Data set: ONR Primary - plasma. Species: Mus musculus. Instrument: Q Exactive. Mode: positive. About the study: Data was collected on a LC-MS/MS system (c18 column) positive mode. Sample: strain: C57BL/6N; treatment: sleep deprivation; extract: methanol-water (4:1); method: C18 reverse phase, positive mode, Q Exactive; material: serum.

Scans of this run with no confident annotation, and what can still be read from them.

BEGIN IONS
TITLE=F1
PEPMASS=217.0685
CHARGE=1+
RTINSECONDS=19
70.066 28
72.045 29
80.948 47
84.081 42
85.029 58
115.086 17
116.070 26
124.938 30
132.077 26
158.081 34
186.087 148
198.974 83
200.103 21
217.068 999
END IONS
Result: Reads as inorganic or metal-containing ion. This scan alone may not settle the call. Estimated probability 0.78.

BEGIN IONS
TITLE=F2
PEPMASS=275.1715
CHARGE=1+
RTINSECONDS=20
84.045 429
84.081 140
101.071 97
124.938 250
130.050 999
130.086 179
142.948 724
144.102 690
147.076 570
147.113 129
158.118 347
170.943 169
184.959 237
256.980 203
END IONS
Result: Low-mass fragments fit 158.118 C8H16NO2+, 147.076 C5H11N2O3+, 144.102 C7H14NO2+, 130.050 C5H8NO3+, 84.045 C4H6NO+. Possible markers: 84.045 (glutamate or glutamine fragment).

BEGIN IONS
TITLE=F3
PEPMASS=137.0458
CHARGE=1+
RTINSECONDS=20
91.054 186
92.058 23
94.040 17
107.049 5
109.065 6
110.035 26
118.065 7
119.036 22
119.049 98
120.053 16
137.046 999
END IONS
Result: Ion formula C5H5N4O+; adduct and structure open.

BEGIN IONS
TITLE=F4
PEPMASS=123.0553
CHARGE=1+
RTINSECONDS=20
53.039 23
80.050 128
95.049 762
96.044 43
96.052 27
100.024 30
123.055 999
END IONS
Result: Ion formula C6H7N2O+; adduct and structure open.

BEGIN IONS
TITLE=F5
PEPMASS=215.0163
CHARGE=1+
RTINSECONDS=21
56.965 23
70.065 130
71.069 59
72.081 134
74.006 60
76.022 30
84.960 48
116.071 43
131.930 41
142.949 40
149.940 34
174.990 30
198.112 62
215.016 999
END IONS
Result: Unassigned.

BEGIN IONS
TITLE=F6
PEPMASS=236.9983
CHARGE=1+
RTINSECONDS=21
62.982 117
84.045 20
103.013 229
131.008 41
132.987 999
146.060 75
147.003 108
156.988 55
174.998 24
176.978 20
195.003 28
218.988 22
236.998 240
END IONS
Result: Reads as inorganic or metal-containing ion. Estimated probability 0.80.

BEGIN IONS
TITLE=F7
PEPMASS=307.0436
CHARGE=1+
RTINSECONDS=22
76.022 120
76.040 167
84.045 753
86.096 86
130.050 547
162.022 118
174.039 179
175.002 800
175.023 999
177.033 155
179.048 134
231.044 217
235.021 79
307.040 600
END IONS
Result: Candidate ion formulas, none certain: C8H12N4O7P+ (score 0.39, explains 71%). Losses from the precursor: C5H8O4 to 175.002. Low-mass fragments fit 130.050 C5H8NO3+, 86.096 C5H12N+, 84.045 C4H6NO+, 76.040 C2H6NO2+. Possible markers: 84.045 (glutamate or glutamine fragment).

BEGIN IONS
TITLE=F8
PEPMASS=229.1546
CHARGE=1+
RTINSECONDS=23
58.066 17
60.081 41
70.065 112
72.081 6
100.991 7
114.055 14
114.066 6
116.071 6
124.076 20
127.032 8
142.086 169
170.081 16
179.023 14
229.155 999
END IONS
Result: [M]+ of C11H21N2O3; best candidate, uncertain: Tmap, CC(C(=O)N1CCCC1C(=O)[O-])[N+](C)(C)C. Estimated probability 0.70.
Chance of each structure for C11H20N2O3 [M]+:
  Tmap, CC(C(=O)N1CCCC1C(=O)[O-])[N+](C)(C)C (70%)
  other (30%)

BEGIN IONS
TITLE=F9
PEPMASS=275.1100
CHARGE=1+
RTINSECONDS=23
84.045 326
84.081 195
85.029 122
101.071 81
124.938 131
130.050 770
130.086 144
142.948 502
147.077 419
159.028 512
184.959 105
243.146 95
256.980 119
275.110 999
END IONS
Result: Low-mass fragments fit 147.077 C5H11N2O3+, 130.086 C6H12NO2+, 130.050 C5H8NO3+, 84.081 C5H10N+, 84.045 C4H6NO+. Possible markers: 84.081 (lysine or pipecolate immonium), 84.045 (glutamate or glutamine fragment).

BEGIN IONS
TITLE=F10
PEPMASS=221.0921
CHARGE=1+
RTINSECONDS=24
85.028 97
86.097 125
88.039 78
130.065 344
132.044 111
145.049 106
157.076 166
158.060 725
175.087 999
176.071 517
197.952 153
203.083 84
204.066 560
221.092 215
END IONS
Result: Peaks explained: 204.066 C11H10NO3+, 175.087 C10H11N2O+, 158.060 C10H8NO+. [M+H]+ of C11H12N2O3; best candidate, uncertain: Oxindolylalanine, NC(CC1C(=O)Nc2ccccc21)C(=O)O. Estimated probability 0.55.
Chance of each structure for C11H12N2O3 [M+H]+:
  Oxindolylalanine, NC(CC1C(=O)Nc2ccccc21)C(=O)O (55%)
  other (45%)

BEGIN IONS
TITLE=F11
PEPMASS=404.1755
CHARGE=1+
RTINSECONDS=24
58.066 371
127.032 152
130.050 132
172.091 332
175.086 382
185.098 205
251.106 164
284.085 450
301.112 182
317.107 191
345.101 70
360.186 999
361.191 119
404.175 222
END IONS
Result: Losses from the precursor: CO2 to 360.186. Low-mass fragments fit 130.050 C5H8NO3+, 58.066 C3H8N+.

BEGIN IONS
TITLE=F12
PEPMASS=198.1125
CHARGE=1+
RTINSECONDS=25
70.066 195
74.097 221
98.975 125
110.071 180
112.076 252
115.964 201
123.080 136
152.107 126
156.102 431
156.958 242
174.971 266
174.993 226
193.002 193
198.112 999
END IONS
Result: Main product ions: 156.102 C8H14NO2+, 112.076 C6H10NO+, 74.097 C4H12N+. Tentative composition C10H16NO3+.

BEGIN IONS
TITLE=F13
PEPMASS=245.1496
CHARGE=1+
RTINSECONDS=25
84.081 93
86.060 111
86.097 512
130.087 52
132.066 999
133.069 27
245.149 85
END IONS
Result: Likely CC(C)CC(N)C(=O)N1CC(O)CC1C(=O)O or a close isomer (C11H20N2O4, [M+H]+). Likely class: Carboxylic acids and derivatives. Estimated probability 0.70.
Chance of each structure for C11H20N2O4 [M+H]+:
  CC(C)CC(N)C(=O)N1CC(O)CC1C(=O)O (70%)
  isoleucyl-hydroxyproline, CCC(C)C(N)C(=O)N1CC(O)CC1C(=O)O (13%)
  other (17%)

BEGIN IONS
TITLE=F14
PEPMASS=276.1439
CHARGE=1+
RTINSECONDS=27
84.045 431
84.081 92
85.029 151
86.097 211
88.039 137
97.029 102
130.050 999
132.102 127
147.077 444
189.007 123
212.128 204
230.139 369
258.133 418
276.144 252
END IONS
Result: Tentative composition C12H22NO6+. This scan alone may not settle the call. Estimated probability 0.74.

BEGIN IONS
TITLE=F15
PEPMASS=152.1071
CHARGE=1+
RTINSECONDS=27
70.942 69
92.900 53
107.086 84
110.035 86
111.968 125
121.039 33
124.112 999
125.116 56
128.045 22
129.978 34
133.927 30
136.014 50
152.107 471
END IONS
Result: Ion C9H14NO+, likely [M+H]+ of C9H13NO; structure open. Estimated probability 0.82.

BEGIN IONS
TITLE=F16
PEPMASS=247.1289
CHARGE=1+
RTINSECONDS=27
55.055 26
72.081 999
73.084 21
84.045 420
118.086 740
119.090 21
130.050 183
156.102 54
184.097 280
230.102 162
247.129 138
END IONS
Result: [M+H]+ of C10H18N2O5, probably gamma-glutamylvaline, CC(C)C(NC(=O)CCC(N)C(=O)O)C(=O)O. Likely class: Carboxylic acids and derivatives. Estimated probability 0.71.
Chance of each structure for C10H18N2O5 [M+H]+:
  gamma-glutamylvaline, CC(C)C(NC(=O)CCC(N)C(=O)O)C(=O)O (71%)
  2-amino-5-[[(1S)-1-carboxybutyl]amino]-5-oxopentanoic acid, CCCC(NC(=O)CCC(N)C(=O)O)C(=O)O (4%)
  other (25%)

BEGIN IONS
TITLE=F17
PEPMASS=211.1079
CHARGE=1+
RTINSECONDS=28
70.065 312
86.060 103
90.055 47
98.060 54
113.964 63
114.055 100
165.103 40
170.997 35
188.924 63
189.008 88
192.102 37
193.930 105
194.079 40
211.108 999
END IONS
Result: Fragment formulas: 114.055 C5H8NO2+, 98.060 C5H8NO+, 86.060 C4H8NO+, 70.065 C4H8N+. Tentative composition C10H15N2O3+. Estimated probability 0.65.
Chance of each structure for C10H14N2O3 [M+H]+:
  Cyclic-Pro-hyp, O=C1C2CC(O)CN2C(=O)C2CCCN12 (39%)
  other (61%)

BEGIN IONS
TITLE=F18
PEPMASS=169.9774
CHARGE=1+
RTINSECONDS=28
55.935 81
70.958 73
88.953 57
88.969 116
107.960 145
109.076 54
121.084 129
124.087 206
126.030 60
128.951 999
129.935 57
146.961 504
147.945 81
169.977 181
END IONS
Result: Reads as inorganic or metal-containing ion. Estimated probability 0.80.

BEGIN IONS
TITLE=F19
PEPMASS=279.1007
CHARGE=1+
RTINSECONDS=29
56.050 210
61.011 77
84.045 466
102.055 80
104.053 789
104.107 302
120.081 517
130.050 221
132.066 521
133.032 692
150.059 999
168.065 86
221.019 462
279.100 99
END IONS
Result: Fragment formulas: 150.059 C5H12NO2S+, 133.032 C5H9O2S+, 132.066 C5H10NO3+, 104.053 C4H10NS+. [M+H]+ of C10H18N2O5S, probably gamma-Glutamylmethionine, CSCCC(NC(=O)CCC(N)C(=O)O)C(=O)O. Likely class: Carboxylic acids and derivatives. Estimated probability 0.82.
Chance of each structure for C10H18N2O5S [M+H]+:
  gamma-Glutamylmethionine, CSCCC(NC(=O)CCC(N)C(=O)O)C(=O)O (82%)
  other (18%)

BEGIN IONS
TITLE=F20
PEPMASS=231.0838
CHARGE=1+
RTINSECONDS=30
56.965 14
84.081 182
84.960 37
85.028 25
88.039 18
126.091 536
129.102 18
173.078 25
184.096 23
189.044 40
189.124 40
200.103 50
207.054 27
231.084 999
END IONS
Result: Low-mass fragments fit 126.091 C7H12NO+, 84.081 C5H10N+. Possible markers: 84.081 (lysine or pipecolate immonium).

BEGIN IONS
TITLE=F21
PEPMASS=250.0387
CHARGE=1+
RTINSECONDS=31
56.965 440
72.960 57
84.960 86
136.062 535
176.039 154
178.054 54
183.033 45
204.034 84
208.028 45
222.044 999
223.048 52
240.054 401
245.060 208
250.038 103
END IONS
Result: Losses from the precursor: CO to 222.044, C2H2O3 to 176.039. Low-mass fragments fit 136.062 C5H6N5+. Possible markers: 136.062 (protonated adenine).

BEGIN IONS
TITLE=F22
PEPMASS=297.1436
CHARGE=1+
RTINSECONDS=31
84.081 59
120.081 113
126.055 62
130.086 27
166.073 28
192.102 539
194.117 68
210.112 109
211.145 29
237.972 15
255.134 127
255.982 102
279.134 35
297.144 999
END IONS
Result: Ion C14H21N2O5+, likely [M+H]+ of C14H20N2O5; structure open. Estimated probability 0.84.
Chance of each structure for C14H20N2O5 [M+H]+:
  CC(=O)NC(CCCCn1cc(O)c(=O)cc1C)C(=O)O (in silico) (10%)
  CC(=O)NC(CCCCn1ccc(=O)c(O)c1C)C(=O)O (in silico) (5%)
  CC(=O)NC(CCCCNCC(=O)c1ccco1)C(=O)O (in silico) (3%)
  other (82%)

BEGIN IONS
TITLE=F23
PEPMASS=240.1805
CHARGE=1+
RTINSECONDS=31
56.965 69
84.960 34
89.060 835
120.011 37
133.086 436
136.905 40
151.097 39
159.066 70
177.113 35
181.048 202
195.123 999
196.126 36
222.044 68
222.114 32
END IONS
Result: Fragments: 195.123 C8H19O5+, 89.060 C4H9O2+. [M+NH4]+ of C10H22O5, probably 3,6,9,12-Tetraoxatetradecan-1-ol, CCOCCOCCOCCOCCO. Estimated probability 0.71.
Chance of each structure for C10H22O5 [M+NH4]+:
  3,6,9,12-Tetraoxatetradecan-1-ol, CCOCCOCCOCCOCCO (71%)
  other (29%)

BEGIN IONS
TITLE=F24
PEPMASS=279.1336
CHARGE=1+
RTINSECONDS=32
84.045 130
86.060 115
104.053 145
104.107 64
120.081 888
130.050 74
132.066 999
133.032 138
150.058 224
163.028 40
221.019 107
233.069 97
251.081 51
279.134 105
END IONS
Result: Likely NC(Cc1ccccc1)C(=O)N1CC(O)CC1C(=O)O or a close isomer (C14H18N2O4, [M+H]+). Estimated probability 0.75.
Chance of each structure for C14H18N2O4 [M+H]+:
  NC(Cc1ccccc1)C(=O)N1CC(O)CC1C(=O)O (75%)
  other (25%)

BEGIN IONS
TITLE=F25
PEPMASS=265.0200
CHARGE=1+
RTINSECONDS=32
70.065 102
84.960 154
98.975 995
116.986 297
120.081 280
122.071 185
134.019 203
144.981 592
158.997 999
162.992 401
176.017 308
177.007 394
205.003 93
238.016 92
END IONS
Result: Likely calcium adduct ion: CaC5H14O8Na+. This scan alone may not settle the call. Estimated probability 0.73.

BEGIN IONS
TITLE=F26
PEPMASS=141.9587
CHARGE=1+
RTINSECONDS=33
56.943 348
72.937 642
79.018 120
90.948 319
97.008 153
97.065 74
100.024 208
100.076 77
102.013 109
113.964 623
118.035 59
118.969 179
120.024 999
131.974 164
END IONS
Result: Likely iron adduct ion: FeC3H4NO2+. This scan alone may not settle the call. Estimated probability 0.95.

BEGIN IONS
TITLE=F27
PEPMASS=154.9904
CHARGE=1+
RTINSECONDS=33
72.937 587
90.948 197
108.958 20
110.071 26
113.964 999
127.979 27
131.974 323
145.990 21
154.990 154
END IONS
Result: Reads as inorganic or metal-containing ion. Estimated probability 0.80.

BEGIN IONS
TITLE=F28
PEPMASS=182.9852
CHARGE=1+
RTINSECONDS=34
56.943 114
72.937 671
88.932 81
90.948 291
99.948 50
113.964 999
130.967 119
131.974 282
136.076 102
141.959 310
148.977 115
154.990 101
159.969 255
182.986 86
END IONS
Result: Reads as inorganic or metal-containing ion. Estimated probability 0.80.

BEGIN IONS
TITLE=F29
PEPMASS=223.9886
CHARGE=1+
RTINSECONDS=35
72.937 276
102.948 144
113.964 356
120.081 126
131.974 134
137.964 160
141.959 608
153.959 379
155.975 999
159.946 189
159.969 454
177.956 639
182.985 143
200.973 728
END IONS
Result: Reads as inorganic or metal-containing ion. Estimated probability 0.80.
